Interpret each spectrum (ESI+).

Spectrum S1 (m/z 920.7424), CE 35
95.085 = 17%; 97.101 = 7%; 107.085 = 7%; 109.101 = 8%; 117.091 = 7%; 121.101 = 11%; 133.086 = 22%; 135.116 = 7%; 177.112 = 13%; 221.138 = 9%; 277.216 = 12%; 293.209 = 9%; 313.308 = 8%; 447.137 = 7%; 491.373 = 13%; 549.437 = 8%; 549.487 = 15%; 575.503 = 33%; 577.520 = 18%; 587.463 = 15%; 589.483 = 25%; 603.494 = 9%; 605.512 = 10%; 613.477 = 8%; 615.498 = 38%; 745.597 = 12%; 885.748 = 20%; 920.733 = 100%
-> Fragments with one fitting formula: 135.116 C10H15+, 121.101 C9H13+, 117.091 C6H13O2+, 109.101 C8H13+, 107.085 C8H11+, 97.101 C7H13+, 95.085 C7H11+. No formula scored well. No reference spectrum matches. The spectrum may be mixed. Retention time: 600 s.

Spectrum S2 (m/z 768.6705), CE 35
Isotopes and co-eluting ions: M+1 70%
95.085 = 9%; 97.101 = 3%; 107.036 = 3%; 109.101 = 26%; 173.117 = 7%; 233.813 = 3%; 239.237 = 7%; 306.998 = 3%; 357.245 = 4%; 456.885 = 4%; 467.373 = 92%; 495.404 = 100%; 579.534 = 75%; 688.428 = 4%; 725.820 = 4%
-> Best ion formula, uncertain: C46H90NO7+. Retention time: 599 s.
Peak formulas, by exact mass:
- 579.534 = C37H71O4+
- 495.404 = C30H55O5+
- 467.373 = C28H51O5+
- 239.237 = C16H31O+
- 173.117 = C9H17O3+
- 109.101 = C8H13+
- 95.085 = C7H11+

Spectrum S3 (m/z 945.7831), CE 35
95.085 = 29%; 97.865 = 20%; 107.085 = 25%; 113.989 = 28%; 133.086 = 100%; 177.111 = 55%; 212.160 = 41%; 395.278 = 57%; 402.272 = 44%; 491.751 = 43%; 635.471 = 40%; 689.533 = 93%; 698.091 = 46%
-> Best ion formula, uncertain: C57H105N2O8+. Another ion of the same compound would help confirm this. The spectrum may be mixed. Retention time: 600 s.
Peak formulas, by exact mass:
- 689.533 = C42H73O7+
- 635.471 = C37H65NO7+•
- 395.278 = C23H39O5+
- 107.085 = C8H11+
- 95.085 = C7H11+

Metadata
Organism: Homo sapiens
MS platform: Obitrap ID-X Tribrid
Time: 2-10 days (fresh, pre-placement)
Clinical group: deceased body donor
Material: tibial bone
Decomposition stage: Fresh
Method: reversed-phase C18, positive ESI, lipidomics
Dataset: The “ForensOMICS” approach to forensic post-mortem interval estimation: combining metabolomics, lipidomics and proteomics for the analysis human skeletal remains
